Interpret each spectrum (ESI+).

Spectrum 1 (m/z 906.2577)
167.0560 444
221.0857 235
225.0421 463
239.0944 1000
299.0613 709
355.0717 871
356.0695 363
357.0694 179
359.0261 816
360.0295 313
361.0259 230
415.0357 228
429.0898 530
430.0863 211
Reads as siloxane background ion. Eluted at 9.8 min.

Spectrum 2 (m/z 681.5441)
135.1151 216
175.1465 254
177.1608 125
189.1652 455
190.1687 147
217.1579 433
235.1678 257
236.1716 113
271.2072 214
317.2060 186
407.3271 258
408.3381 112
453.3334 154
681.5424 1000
Ion formula C44H73O5+; adduct and structure open. A better scan would help confirm this. Eluted at 9.8 min.

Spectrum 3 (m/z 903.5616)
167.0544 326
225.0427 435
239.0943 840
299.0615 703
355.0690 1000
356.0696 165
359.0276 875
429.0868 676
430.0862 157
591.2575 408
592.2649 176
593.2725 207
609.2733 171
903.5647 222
Reads as siloxane background ion. Eluted at 9.9 min.

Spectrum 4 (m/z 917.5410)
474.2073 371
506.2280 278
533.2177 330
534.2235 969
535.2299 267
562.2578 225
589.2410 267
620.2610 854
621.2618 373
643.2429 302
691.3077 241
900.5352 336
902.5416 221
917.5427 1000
Ion C55H73N4O8+, likely [M+H]+ of C55H72N4O8; structure open. A better scan would help confirm this. Eluted at 10.0 min.
Assigned peaks: m/z 917.5427 C55H73N4O8+ (precursor); m/z 900.5352 C55H72N4O7+•; m/z 620.2610 C38H38NO7+; m/z 562.2578 C36H36NO5+; m/z 535.2299 C31H35O8+; m/z 534.2235 C29H32N3O7+; m/z 506.2280 C28H32N3O6+; m/z 474.2073 C32H28NO3+

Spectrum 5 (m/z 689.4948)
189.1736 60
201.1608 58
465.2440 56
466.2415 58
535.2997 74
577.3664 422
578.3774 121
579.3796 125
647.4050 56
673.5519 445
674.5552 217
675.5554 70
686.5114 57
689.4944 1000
No formula scored well. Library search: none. Eluted at 10.0 min.

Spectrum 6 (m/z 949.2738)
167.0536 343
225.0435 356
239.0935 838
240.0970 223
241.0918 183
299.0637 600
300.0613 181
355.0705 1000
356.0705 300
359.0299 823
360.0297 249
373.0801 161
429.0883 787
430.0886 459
Reads as siloxane background ion. Eluted at 10.0 min.

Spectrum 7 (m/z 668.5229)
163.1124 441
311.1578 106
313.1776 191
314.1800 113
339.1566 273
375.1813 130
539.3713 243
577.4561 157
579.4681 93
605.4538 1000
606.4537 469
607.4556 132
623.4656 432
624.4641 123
Mass differences fit C2H7N to 623.4656. Small ions: 163.1124 C11H15O+. No formula scored well. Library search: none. Eluted at 10.1 min.

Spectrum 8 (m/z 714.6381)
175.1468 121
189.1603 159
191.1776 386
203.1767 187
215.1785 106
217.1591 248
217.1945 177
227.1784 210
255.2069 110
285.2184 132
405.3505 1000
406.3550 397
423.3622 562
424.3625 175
Ion C46H84NO4+, likely [M+NH4]+ of C46H80O4; structure open. Some main peaks are unassigned, so the spectrum may be mixed. Eluted at 10.1 min.

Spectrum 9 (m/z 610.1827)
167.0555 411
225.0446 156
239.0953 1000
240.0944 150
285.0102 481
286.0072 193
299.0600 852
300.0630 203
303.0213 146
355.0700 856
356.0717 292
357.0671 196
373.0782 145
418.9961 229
Reads as siloxane background ion. Eluted at 10.1 min.

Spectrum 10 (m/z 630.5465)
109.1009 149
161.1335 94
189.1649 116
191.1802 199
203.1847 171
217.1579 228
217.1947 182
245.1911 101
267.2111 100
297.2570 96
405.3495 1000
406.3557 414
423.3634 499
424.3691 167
Ion C40H72NO4+, likely [M+NH4]+ of C40H68O4; structure open. Some main peaks are unassigned, so the spectrum may be mixed. Eluted at 10.1 min.

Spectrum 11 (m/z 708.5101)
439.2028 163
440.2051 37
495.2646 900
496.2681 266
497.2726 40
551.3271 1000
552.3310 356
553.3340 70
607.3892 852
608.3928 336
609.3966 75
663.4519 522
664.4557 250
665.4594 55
Mass differences fit C2H7N to 663.4519. Formula candidates: C37H76NO7P2+, score 0.14. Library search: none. Eluted at 10.2 min.

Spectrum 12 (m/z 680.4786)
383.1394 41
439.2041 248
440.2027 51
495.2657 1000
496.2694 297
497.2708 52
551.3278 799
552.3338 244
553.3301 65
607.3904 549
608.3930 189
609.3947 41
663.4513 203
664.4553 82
Likely Tris(2,4-di-tert-butylphenyl)phosphate, CC(C)(C)c1ccc(OP(=O)(Oc2ccc(C(C)(C)C)cc2C(C)(C)C)Oc2ccc(C(C)(C)C)cc2C(C)(C)C)c(C(C)(C)C)c1 (C42H63O4P, [M+NH4]+). Eluted at 10.2 min.
Assigned peaks: m/z 663.4513 C42H64O4P+ loss of NH3; m/z 607.3904 C38H56O4P+ loss of C4H11N; m/z 551.3278 C34H48O4P+ loss of C8H19N; m/z 495.2657 C30H40O4P+ loss of C12H27N; m/z 439.2041 C26H32O4P+; m/z 383.1394 C22H24O4P+
Structure candidates for C42H63O4P [M+NH4]+, most likely first: Tris(2,4-di-tert-butylphenyl)phosphate, CC(C)(C)c1ccc(OP(=O)(Oc2ccc(C(C)(C)C)cc2C(C)(C)C)Oc2ccc(C(C)(C)C)cc2C(C)(C)C)c(C(C)(C)C)c1 (0.80); none of these (0.20)

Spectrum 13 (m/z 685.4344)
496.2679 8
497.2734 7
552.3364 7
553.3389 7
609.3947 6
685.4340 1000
Ion formula probably C42H63NaO4P+. This ion alone may not settle the call. Eluted at 10.2 min.

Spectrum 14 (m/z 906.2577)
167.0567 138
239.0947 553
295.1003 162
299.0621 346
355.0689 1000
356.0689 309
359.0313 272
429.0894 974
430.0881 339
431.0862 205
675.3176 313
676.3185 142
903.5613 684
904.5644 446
Reads as siloxane background ion. A better scan would help confirm this. Eluted at 10.3 min.

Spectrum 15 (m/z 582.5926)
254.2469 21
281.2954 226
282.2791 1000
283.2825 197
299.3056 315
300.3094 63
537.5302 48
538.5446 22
Ion C36H76N3O2+, likely [M+NH4]+ of C36H72N2O2; structure open. Eluted at 10.4 min.
Assigned peaks: m/z 299.3056 C18H39N2O+; m/z 282.2791 C18H36NO+; m/z 281.2954 C18H37N2+
Structure candidates for C36H72N2O2 [M+NH4]+, most likely first: N-[2-(hexadecanoylamino)ethyl]octadecanamide, CCCCCCCCCCCCCCCCCC(=O)NCCNC(=O)CCCCCCCCCCCCCCC (0.48); none of these (0.52)

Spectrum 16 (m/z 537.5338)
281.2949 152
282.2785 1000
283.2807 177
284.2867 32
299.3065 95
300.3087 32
[M+H]+ of C34H68N2O2; a weak lead is N-[2-(hexadecanoylamino)ethyl]hexadecanamide, CCCCCCCCCCCCCCCC(=O)NCCNC(=O)CCCCCCCCCCCCCCC or something close to it. Eluted at 10.4 min.
Assigned peaks: m/z 299.3065 C18H39N2O+; m/z 282.2785 C18H36NO+; m/z 281.2949 C18H37N2+
Structure candidates for C34H68N2O2 [M+H]+, most likely first: N-[2-(hexadecanoylamino)ethyl]hexadecanamide, CCCCCCCCCCCCCCCC(=O)NCCNC(=O)CCCCCCCCCCCCCCC (0.68); none of these (0.32)

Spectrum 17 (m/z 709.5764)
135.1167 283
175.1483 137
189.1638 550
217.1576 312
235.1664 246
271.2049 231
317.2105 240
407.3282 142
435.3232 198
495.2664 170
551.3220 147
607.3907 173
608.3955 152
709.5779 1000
Ion C46H77O5+, likely [M+H]+ of C46H76O5; structure open. Eluted at 10.4 min.

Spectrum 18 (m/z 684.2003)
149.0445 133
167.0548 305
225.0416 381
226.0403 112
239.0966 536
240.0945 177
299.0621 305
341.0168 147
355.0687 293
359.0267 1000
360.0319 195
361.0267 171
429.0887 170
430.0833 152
Reads as siloxane background ion. Eluted at 10.7 min.

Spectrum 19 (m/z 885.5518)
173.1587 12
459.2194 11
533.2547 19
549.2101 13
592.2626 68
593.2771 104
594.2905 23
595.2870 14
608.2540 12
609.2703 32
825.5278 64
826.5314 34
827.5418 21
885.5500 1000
Ion formula probably C55H73N4O6+. A better scan would help confirm this. Eluted at 10.8 min.
Assigned peaks: m/z 885.5500 C55H73N4O6+ (precursor); m/z 826.5314 C54H70N2O5+•; m/z 825.5278 C53H69N4O4+ loss of C2H4O2; m/z 609.2703 C35H37N4O6+; m/z 593.2771 C35H37N4O5+; m/z 549.2101 C32H29N4O5+; m/z 533.2547 C33H33N4O3+
Structure candidates for C55H72N4O6 [M+H]+, most likely first: CC=C1c2cc3[nH]c4c(c5nc(cc6[nH]c(cc(n2)C1C)c(C(C)=O)c6C)C(C)C5CCC(=O)OCC=C(C)CCCC(C)CCCC(C)CCC=C(C)C)C(C(=O)OC)=C(O)c4c3C (0.10); CC=C1c2cc3[nH]c4c(c3C)C(=O)C(C(=O)OC)=c4c3nc(cc4[nH]c(cc(n2)C1C)c(=C(C)O)c4C)C(C)C3CCC(=O)OCC=C(C)CCCC(C)CCCC(C)CCC=C(C)C (0.10); CCC1c2cc3[nH]c4c(c3C)C(=O)C(C(=O)OC)=c4c3nc(cc4[nH]c(cc(n2)C1C)c(=C(C)O)c4C)C(C)C3CCC(=O)OCC=C(C)CCCC(C)CCC=C(C)CCC=C(C)C (0.07); Pheophytin-b, C=Cc1c(C)c2cc3nc(c4c5[nH]c(cc6nc(cc1[nH]2)C(C=O)=C6CC)c(C)c5C(=O)C4C(=O)OC)C(CCC(=O)OCC=C(C)CCCC(C)CCCC(C)CCCC(C)C)C3C (0.04); none of these (0.69)

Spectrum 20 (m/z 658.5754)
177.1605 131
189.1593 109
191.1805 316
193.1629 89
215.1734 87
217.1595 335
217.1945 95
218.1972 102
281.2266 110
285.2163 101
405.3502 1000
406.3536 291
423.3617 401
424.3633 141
Ion formula probably C42H76NO4+. A better scan would help confirm this. Some main peaks are unassigned, so the spectrum may be mixed. Eluted at 10.8 min.

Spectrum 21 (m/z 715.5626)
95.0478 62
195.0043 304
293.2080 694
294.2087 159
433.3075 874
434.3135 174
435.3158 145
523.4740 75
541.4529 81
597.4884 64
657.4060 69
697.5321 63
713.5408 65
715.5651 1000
Ion C46H76NaO4+, likely [M+Na]+ of C46H76O4; structure open. Eluted at 10.8 min.
Assigned peaks: m/z 715.5651 C46H76NaO4+ (precursor); m/z 597.4884 C39H65O4+ loss of C7H11Na; m/z 523.4740 C33H63O4+ loss of C13H13Na; m/z 293.2080 C16H30NaO3+

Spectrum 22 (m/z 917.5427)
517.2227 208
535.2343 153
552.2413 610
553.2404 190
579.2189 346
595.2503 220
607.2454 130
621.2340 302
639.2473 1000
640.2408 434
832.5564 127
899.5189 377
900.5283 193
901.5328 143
Ion formula probably C55H73N4O8+. Eluted at 11.0 min.
Assigned peaks: m/z 639.2473 C35H35N4O8+; m/z 621.2340 C35H33N4O7+; m/z 607.2454 C36H35N2O7+; m/z 553.2404 C29H35N3O8+•; m/z 552.2413 C37H32N2O3+•

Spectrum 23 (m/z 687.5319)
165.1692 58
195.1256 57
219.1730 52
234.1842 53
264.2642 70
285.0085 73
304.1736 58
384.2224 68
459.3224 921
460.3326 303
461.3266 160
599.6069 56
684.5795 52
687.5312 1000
Ion C44H72NaO4+, likely [M+Na]+ of C44H72O4; structure open. This ion alone may not settle the call. Eluted at 11.0 min.
Assigned peaks: m/z 687.5312 C44H72NaO4+ (precursor); m/z 460.3326 C30H45NaO2+•; m/z 459.3224 C30H44NaO2+; m/z 219.1730 C15H23O+

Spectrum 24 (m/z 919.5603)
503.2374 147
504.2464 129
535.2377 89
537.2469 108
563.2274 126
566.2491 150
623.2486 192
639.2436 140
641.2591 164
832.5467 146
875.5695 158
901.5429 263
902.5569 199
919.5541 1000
Ion formula probably C55H75N4O8+. A better scan would help confirm this. Eluted at 11.0 min.
Assigned peaks: m/z 919.5541 C55H75N4O8+ (precursor); m/z 902.5569 C55H74N4O7+•; m/z 901.5429 C55H73N4O7+ loss of H2O; m/z 875.5695 C54H75N4O6+ loss of CO2; m/z 641.2591 C35H37N4O8+; m/z 639.2436 C35H35N4O8+; m/z 623.2486 C35H35N4O7+; m/z 566.2491 C30H36N3O8+; m/z 563.2274 C33H31N4O5+
Structure candidates for C55H74N4O8 [M+H]+, most likely first: C=CC1=C(C)C2=NC1=CC1=NC(=C(CC)C1=CO)C=C1N=C(C(C(=O)O)=C1C)C(C(O)(O)C(C)=O)=C1NC(=C2)C(C)C1CCC(=O)OCC=C(C)CCCC(C)CCCC(C)CCCC(C)C (0.17); none of these (0.83)

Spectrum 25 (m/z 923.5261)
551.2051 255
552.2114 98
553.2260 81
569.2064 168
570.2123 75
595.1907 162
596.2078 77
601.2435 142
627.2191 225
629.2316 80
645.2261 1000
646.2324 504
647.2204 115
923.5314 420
Ion formula probably C55H72N4NaO7+. This ion alone may not settle the call. Eluted at 11.1 min.

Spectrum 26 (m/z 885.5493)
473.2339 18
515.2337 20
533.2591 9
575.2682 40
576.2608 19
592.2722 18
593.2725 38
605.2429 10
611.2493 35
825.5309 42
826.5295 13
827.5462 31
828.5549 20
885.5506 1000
Ion formula probably C55H73N4O6+. A better scan would help confirm this. Eluted at 11.2 min.
Assigned peaks: m/z 885.5506 C55H73N4O6+ (precursor); m/z 828.5549 C53H72N4O4+•; m/z 827.5462 C53H71N4O4+ loss of C2H2O2; m/z 826.5295 C54H70N2O5+•; m/z 825.5309 C53H69N4O4+ loss of C2H4O2; m/z 593.2725 C35H37N4O5+; m/z 576.2608 C36H36N2O5+•; m/z 575.2682 C37H37NO5+•; m/z 515.2337 C34H31N2O3+
Structure candidates for C55H72N4O6 [M+H]+, most likely first: CC=C1c2cc3[nH]c4c(c3C)C(=O)C(C(=O)OC)=c4c3nc(cc4[nH]c(cc(n2)C1C)c(=C(C)O)c4C)C(C)C3CCC(=O)OCC=C(C)CCCC(C)CCCC(C)CCC=C(C)C (0.15); CCC1c2cc3[nH]c4c(c3C)C(=O)C(C(=O)OC)=c4c3nc(cc4[nH]c(cc(n2)C1C)c(=C(C)O)c4C)C(C)C3CCC(=O)OCC=C(C)CCCC(C)CCC=C(C)CCC=C(C)C (0.04); CC=C1c2cc3[nH]c4c(c5nc(cc6[nH]c(cc(n2)C1C)c(C(C)=O)c6C)C(C)C5CCC(=O)OCC=C(C)CCCC(C)CCCC(C)CCC=C(C)C)C(C(=O)OC)=C(O)c4c3C (0.04); none of these (0.77)

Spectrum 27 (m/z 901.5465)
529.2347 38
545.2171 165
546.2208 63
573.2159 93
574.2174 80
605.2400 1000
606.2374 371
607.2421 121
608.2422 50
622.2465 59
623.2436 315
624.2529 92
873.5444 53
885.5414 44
[M+H]+ of C55H72N4O7; a weak lead is C=Cc1c(C)c2cc3nc(c4c5[nH]c(cc6nc(cc1[nH]2)C(C=O)=C6CC)c(C)c5C(=O)C4(O)C(=O)OC)C(CCC(=O)OCC=C(C)CCCC(C)CCCC(C)CCCC(C)C)C3C or something close to it. Eluted at 11.2 min.
Assigned peaks: m/z 606.2374 C36H34N2O7+•; m/z 605.2400 C35H33N4O6+; m/z 545.2171 C33H29N4O4+
Structure candidates for C55H72N4O7 [M+H]+, most likely first: C=Cc1c(C)c2cc3nc(c4c5[nH]c(cc6nc(cc1[nH]2)C(C=O)=C6CC)c(C)c5C(=O)C4(O)C(=O)OC)C(CCC(=O)OCC=C(C)CCCC(C)CCCC(C)CCCC(C)C)C3C (0.51); none of these (0.49)

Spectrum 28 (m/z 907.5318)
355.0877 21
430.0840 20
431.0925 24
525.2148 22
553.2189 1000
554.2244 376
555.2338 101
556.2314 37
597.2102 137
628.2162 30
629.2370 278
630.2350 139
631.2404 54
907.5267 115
Ion formula probably C55H72N4NaO6+. Eluted at 11.4 min.
Assigned peaks: m/z 907.5267 C55H72N4NaO6+ (precursor); m/z 597.2102 C34H30N4NaO5+; m/z 553.2189 C33H30N4NaO3+
Structure candidates for C55H72N4O6 [M+Na]+, most likely first: Pheophytin-b, C=Cc1c(C)c2cc3nc(c4c5[nH]c(cc6nc(cc1[nH]2)C(C=O)=C6CC)c(C)c5C(=O)C4C(=O)OC)C(CCC(=O)OCC=C(C)CCCC(C)CCCC(C)CCCC(C)C)C3C (0.12); none of these (0.88)

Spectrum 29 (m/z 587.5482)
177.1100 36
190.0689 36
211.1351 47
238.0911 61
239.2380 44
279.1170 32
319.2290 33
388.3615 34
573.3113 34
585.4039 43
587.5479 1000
Ion formula C36H72N2NaO2+; adduct and structure open. This ion alone may not settle the call. Eluted at 11.4 min.

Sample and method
Species: Atta texana
Instrument: maXis
Method: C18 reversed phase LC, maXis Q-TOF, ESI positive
Setting: trash location TM
Extract: dichloromethane-methanol (2:1)
Material: ant trash material
Dataset: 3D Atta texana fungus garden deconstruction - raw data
